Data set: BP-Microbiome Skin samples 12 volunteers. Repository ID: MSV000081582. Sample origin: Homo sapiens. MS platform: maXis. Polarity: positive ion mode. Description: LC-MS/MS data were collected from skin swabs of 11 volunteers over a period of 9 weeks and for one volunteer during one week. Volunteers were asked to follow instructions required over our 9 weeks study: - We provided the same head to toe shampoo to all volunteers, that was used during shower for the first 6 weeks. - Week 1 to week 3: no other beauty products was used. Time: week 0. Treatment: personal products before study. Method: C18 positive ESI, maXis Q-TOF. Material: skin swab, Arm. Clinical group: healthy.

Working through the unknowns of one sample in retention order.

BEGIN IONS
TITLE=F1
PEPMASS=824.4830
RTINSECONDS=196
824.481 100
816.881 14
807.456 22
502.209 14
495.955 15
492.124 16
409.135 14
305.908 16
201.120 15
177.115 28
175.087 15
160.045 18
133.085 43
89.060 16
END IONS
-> Neutral losses: NH3 to 807.456. Small ions: 89.060 C4H9O2+.

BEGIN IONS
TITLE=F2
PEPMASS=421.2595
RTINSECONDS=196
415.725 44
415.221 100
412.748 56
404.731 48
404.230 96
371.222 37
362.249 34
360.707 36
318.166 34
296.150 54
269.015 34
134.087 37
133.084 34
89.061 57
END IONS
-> Neutral losses: NH3 to 404.230. Small ions: 89.061 C4H9O2+.

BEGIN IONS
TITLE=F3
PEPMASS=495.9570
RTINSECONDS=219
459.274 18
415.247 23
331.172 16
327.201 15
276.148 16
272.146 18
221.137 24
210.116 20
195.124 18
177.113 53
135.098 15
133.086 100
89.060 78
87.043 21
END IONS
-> Small ions: 89.060 C4H9O2+, 87.043 C4H7O2+.

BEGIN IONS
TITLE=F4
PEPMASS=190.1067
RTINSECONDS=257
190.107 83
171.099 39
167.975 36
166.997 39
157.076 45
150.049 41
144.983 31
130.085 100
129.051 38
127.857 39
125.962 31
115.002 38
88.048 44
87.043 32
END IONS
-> Ion formula probably C8H16NO4+. The call may need more than this one scan. Much of the strong signal is not assigned to this ion.

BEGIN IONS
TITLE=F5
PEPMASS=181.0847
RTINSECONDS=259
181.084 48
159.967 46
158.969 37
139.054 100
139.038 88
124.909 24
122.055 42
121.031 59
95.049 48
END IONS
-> Ion formula C10H13O3+; adduct and structure open. A better scan would help confirm this. Much of the strong signal is not assigned to this ion.

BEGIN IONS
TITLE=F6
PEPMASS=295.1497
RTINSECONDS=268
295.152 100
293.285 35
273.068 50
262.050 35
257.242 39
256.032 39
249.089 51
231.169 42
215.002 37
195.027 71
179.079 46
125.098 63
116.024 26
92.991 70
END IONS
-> Ion formula probably C14H24NaO5+. This ion alone may not settle the call. Much of the strong signal is not assigned to this ion.

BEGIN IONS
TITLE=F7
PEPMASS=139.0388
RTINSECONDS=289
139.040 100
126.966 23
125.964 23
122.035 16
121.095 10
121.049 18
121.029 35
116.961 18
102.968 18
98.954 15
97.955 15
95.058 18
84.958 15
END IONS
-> Ion formula probably C7H7O3+.

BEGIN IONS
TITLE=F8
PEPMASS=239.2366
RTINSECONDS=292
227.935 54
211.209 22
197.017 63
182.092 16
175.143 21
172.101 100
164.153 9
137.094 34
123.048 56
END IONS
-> Ion formula probably C16H31O+. This ion alone may not settle the call. Much of the strong signal is not assigned to this ion.
